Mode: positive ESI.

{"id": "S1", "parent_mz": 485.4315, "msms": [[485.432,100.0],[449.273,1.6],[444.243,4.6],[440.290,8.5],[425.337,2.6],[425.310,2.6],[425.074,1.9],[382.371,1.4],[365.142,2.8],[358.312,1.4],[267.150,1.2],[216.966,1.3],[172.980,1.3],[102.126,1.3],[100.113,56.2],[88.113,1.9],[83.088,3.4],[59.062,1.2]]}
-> By mass alone: 100.113 C6H14N+. Candidate ion formulas, none certain: C28H57N2O4+ (score 0.08, explains 26%). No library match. Eluted at 197 s.

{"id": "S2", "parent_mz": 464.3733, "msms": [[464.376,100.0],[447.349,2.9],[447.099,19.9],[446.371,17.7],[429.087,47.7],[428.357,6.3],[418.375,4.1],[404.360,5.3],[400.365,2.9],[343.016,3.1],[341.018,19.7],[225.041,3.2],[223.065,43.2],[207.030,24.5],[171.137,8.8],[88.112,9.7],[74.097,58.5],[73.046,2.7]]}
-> Likely siloxane background ion. Estimated probability 0.95. Eluted at 202 s.

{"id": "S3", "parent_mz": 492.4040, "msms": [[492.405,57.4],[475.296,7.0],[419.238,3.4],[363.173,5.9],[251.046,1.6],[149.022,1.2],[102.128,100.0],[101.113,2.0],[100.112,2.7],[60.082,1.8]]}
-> By mass alone: 102.128 C6H16N+. Candidate ion formulas, none certain: C30H54NO4+ (score 0.46, explains 49%). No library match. Eluted at 202 s.

{"id": "S4", "parent_mz": 790.5624, "msms": [[790.559,100.0,"C42H81NO10P+ (precursor)"],[772.548,24.2,"C42H79NO9P+ (loss of H2O)"],[690.474,0.6],[184.073,14.8,"C5H15NO4P+"]]}
-> Tentative composition C42H81NO10P+. Likely class: Glycerophospholipids. Estimated probability 0.90. Eluted at 208 s.

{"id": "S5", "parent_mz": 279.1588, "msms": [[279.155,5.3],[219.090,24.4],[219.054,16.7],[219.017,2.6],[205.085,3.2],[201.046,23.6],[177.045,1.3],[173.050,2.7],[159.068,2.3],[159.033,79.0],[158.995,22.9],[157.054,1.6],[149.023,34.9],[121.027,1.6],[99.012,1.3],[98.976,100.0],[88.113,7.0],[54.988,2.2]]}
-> Tentative composition C16H23O4+. May be an in-source fragment. Some main peaks are unassigned, so the spectrum may be mixed. Eluted at 209 s.

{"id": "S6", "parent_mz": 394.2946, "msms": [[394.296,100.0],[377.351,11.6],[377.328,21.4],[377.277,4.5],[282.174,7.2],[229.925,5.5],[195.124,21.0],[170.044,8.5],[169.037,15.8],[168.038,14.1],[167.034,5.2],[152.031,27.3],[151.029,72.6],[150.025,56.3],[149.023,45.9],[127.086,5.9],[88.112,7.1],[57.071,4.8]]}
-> By mass alone: 88.112 C5H14N+. Formula: undetermined. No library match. Eluted at 210 s.

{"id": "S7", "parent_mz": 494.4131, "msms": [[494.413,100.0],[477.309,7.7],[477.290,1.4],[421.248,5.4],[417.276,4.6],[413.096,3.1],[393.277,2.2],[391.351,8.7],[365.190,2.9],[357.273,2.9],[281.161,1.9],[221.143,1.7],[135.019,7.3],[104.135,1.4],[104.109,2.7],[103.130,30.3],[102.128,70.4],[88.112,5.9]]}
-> By mass alone: 102.128 C6H16N+, 88.112 C5H14N+. Formula: undetermined. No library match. Eluted at 210 s.

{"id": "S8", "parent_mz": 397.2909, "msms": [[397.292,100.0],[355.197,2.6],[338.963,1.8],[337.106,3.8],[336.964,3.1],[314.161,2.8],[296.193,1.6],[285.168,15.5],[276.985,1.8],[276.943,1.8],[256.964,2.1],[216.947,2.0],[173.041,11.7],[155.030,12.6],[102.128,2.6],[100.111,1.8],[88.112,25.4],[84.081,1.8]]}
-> By mass alone: 102.128 C6H16N+, 100.111 C6H14N+, 88.112 C5H14N+, 84.081 C5H10N+. Formula: undetermined. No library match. Eluted at 212 s.

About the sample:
Sample origin: Rattus norvegicus
Run details: material: plasma; method: RP LC-QTOF
Data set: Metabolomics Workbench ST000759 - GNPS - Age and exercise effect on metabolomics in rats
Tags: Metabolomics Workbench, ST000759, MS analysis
